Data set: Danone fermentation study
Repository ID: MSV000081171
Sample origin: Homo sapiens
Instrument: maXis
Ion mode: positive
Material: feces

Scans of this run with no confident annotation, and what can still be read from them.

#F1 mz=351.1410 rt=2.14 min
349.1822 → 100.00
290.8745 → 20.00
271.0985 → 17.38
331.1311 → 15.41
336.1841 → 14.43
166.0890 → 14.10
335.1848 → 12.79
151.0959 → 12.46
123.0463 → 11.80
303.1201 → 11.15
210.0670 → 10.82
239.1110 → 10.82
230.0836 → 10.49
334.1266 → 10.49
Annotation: Tentative composition C18H23O7+. A better scan would help confirm this. Some main peaks are unassigned, so the spectrum may be mixed.

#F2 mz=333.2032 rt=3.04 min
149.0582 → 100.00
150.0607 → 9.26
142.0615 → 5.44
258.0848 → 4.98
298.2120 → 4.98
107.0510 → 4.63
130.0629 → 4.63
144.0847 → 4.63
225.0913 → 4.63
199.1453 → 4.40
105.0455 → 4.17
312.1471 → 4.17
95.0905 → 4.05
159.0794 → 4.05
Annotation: C20H29O4+; most likely C20H28O4 as [M+H]+. No structure assigned. A better scan would help confirm this.
Fragment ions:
  159.0794 = C11H11O+
  149.0582 = C9H9O2+

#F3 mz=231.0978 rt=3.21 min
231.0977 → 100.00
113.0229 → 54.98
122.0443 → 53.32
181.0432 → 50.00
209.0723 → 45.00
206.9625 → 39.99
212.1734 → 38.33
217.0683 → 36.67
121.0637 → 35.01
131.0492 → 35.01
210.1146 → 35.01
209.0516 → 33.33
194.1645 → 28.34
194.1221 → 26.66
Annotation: Tentative composition C12H16NaO3+. This ion alone may not settle the call. Some main peaks are unassigned, so the spectrum may be mixed.
